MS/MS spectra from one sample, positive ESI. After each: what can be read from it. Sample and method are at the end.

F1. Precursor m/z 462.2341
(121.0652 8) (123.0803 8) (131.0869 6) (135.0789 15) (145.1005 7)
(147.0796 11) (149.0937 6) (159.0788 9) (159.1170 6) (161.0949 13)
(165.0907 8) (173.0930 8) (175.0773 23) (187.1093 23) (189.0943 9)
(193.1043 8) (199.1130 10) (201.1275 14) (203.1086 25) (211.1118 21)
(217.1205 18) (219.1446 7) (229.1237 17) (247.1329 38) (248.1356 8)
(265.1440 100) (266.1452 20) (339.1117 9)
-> Likely formula C21H32O10 ([M+NH4]+, ion C21H36NO10+). A better scan would help confirm this. Confidence 0.74. It comes off at 114 s.
Assigned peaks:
265.1440 = C15H21O4+
247.1329 = C15H19O3+
211.1118 = C15H15O+
201.1275 = C14H17O+
165.0907 = C10H13O2+
159.1170 = C12H15+
147.0796 = C10H11O+
145.1005 = C11H13+
123.0803 = C8H11O+
121.0652 = C8H9O+
Chance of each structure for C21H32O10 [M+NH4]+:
dihydrophaseic acid 4-O-glucoside, CC(C=CC1(O)C2(C)COC1(C)CC(OC1OC(CO)C(O)C(O)C1O)C2)=CC(=O)O 0.19
O=C1C(C2CCC(O)CC2)=COC2CC(OC3OC(CO)C(O)C(O)C3O)CC(O)C12 0.03
something else 0.78

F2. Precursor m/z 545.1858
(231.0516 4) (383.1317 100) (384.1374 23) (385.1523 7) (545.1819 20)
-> Likely formula C22H34O14 ([M+Na]+, ion C22H34NaO14+). A better scan would help confirm this. Confidence 0.89. It comes off at 197 s.
Assigned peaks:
545.1819 = C22H34NaO14+ (precursor)
383.1317 = C16H24NaO9+

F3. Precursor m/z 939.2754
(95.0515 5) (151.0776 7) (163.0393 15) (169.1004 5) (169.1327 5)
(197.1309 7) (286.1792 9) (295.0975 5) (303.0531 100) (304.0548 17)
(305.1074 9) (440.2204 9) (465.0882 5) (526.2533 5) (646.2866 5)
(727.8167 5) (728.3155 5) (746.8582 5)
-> Ion formula probably C40H52NaO24+. A better scan would help confirm this. It comes off at 238 s.

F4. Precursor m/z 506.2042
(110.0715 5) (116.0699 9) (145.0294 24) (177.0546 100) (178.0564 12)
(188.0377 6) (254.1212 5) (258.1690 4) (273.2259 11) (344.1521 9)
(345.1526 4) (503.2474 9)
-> Likely formula C25H28O10 ([M+NH4]+, ion C25H32NO10+). A better scan would help confirm this. Confidence 0.72. It comes off at 233 s.
Assigned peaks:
177.0546 = C10H9O3+
145.0294 = C9H5O2+
Chance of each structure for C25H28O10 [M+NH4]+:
C=CCc1ccc(OC2OC(COC(=O)C=Cc3ccc(O)c(O)c3)C(O)C(O)C2O)c(OC)c1 0.29
something else 0.71

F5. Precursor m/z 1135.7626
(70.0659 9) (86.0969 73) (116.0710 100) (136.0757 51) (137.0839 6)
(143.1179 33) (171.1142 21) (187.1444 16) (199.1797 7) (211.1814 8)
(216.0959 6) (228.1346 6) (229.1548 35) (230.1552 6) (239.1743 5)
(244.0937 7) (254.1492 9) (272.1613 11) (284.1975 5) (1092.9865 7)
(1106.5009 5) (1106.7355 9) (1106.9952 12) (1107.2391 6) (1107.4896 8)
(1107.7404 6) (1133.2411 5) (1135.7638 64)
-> By mass alone: 143.1179 C7H15N2O+, 136.0757 C8H10NO+, 116.0710 C5H10NO2+, 86.0969 C5H12N+. Possible markers: 136.0757 (tyrosine immonium), 86.0969 (leucine or isoleucine immonium). It comes off at 316 s.

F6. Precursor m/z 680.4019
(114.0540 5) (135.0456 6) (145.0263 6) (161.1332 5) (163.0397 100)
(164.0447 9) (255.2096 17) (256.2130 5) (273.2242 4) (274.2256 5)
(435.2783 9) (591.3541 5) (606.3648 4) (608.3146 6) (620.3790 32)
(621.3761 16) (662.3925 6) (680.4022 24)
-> Neutral losses: C2H4O2 to 620.3790. By mass alone: 161.1332 C12H17+. It comes off at 278 s.

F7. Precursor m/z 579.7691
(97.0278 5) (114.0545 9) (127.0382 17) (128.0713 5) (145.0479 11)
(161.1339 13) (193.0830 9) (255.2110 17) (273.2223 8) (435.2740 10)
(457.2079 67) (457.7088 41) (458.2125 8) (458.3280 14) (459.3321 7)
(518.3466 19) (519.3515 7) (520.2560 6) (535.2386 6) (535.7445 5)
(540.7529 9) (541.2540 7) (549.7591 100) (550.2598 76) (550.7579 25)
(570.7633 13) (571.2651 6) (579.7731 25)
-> Neutral losses: CH2O to 549.7591. By mass alone: 128.0713 C6H10NO2+, 114.0545 C5H8NO2+. It comes off at 277 s.

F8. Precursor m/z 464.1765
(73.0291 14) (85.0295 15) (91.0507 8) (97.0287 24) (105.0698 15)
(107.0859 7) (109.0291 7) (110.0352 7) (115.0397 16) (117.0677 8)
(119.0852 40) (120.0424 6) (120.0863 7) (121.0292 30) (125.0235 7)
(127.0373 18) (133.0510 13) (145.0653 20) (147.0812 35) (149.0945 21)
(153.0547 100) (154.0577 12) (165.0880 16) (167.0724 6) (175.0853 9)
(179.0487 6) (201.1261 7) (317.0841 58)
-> [M+NH4]+ of C19H26O12; probably Gaultherin, COC(=O)c1ccccc1OC1OC(COC2OCC(O)C(O)C2O)C(O)C(O)C1O or a near isomer. Confidence 0.83. It comes off at 199 s.
Assigned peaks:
179.0487 = C13H7O+
153.0547 = C8H9O3+
147.0812 = C10H11O+
145.0653 = C10H9O+
125.0235 = C6H5O3+
121.0292 = C7H5O2+
119.0852 = C9H11+
115.0397 = C5H7O3+
109.0291 = C6H5O2+
107.0859 = C8H11+
105.0698 = C8H9+
97.0287 = C5H5O2+
73.0291 = C3H5O2+
Chance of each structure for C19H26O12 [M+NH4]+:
Gaultherin, COC(=O)c1ccccc1OC1OC(COC2OCC(O)C(O)C2O)C(O)C(O)C1O 0.27
something else 0.73

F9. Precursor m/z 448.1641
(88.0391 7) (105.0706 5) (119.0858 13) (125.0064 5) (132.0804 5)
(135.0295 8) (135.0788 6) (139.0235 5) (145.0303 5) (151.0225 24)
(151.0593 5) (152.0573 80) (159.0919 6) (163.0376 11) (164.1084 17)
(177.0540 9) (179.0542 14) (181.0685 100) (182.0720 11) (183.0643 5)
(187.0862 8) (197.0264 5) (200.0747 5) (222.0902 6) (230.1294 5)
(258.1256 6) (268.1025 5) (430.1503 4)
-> By mass alone: 159.0919 C10H11N2+, 119.0858 C9H11+, 88.0391 C3H6NO2+. It comes off at 205 s.

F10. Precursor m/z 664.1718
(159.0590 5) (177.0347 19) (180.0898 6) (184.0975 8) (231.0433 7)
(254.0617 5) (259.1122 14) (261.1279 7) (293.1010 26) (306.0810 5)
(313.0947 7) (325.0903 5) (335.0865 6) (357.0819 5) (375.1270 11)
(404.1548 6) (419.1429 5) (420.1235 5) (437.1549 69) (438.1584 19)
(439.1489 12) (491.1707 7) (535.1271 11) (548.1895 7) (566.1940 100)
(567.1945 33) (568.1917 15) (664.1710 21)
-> Neutral losses: H3PO4 to 566.1940, C5H7NO3 to 535.1271. It comes off at 39 s.

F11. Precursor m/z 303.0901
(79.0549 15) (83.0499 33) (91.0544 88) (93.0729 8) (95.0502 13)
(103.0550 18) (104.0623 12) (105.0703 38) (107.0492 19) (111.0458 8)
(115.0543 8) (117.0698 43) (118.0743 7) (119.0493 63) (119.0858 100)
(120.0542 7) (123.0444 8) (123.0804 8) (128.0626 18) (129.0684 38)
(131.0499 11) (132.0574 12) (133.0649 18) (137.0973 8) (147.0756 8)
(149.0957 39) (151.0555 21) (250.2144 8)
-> By mass alone: 123.0804 C8H11O+, 123.0444 C7H7O2+, 119.0858 C9H11+, 117.0698 C9H9+, 115.0543 C9H7+, 107.0492 C7H7O+, 105.0703 C8H9+, 91.0544 C7H7+, 83.0499 C5H7O+, 79.0549 C6H7+. Possible markers: 91.0544 (benzyl or tropylium). It comes off at 228 s.

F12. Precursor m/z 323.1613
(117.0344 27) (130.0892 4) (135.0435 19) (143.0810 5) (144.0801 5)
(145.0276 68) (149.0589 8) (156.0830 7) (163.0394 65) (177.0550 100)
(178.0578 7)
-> Likely formula C16H22N2O5 ([M+H]+, ion C16H23N2O5+). Confidence 0.79. It comes off at 85 s.
Assigned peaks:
177.0550 = C10H9O3+
163.0394 = C9H7O3+
149.0589 = C9H9O2+
145.0276 = C9H5O2+
144.0801 = C10H10N+
143.0810 = C6H11N2O2+
135.0435 = C8H7O2+
117.0344 = C8H5O+

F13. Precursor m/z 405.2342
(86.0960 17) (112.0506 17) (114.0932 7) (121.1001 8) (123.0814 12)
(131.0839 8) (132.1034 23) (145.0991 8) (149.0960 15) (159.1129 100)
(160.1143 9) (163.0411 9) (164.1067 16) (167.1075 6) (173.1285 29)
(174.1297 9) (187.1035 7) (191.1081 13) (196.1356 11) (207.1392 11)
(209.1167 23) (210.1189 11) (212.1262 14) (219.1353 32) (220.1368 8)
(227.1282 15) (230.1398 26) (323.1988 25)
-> Likely formula C17H32N4O7 ([M+H]+, ion C17H33N4O7+). Confidence 0.86. It comes off at 187 s.
Assigned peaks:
230.1398 = C11H20NO4+
227.1282 = C12H19O4+
212.1262 = C9H16N4O2+•
209.1167 = C12H17O3+
173.1285 = C8H17N2O2+
167.1075 = C10H15O2+
164.1067 = C10H14NO+
159.1129 = C7H15N2O2+
149.0960 = C10H13O+
123.0814 = C8H11O+
112.0506 = C4H6N3O+
86.0960 = C5H12N+
Chance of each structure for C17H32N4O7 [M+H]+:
CC(C)CC(NC(=O)C(NC(=O)C(N)CO)C(C)C)C(=O)NC(CO)C(=O)O 0.05
CC(C)CC(NC(=O)C(CO)NC(=O)C(NC(=O)C(N)CO)C(C)C)C(=O)O (in silico) 0.04
CCC(C)C(NC(=O)C(CO)NC(=O)C(NC(=O)C(N)CO)C(C)C)C(=O)O (in silico) 0.03
something else 0.88

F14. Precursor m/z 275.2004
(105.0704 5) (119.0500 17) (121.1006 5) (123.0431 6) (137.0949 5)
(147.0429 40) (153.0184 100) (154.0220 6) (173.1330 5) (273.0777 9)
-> Ion formula C18H27O2+; adduct and structure open. A better scan would help confirm this. Much of the strong signal is not assigned to this ion. It comes off at 293 s.

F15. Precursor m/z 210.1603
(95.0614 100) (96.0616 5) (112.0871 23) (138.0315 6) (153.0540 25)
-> Likely formula C11H19N3O ([M+H]+, ion C11H20N3O+). Class: Fatty Acyls. A better scan would help confirm this. Confidence 0.93. It comes off at 119 s.
Assigned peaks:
112.0871 = C5H10N3+ (loss of C6H10O)
95.0614 = C5H7N2+

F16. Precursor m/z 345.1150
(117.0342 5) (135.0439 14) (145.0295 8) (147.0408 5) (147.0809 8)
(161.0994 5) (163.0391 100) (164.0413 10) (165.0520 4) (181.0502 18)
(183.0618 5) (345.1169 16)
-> Formula candidates: C11H25N2O6S2+, score 0.13. It comes off at 69 s.

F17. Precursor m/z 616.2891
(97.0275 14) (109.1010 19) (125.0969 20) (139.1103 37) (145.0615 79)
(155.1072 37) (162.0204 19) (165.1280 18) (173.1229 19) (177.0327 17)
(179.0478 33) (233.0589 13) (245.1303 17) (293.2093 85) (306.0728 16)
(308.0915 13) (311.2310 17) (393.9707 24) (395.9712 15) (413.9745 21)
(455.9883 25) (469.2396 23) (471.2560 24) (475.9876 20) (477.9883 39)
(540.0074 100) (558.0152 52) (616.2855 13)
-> By mass alone: 165.1280 C11H17O+, 155.1072 C9H15O2+, 109.1010 C8H13+. It comes off at 299 s.

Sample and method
Source given for the study: food metagenome
MS platform: maXis
Preparation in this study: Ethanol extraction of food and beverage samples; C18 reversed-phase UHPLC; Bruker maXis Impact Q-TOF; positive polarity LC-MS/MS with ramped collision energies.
Material: food and beverage
Extract: ethanol
Method: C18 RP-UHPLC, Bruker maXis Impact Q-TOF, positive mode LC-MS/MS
Title: Global Foodomics dataset 3500
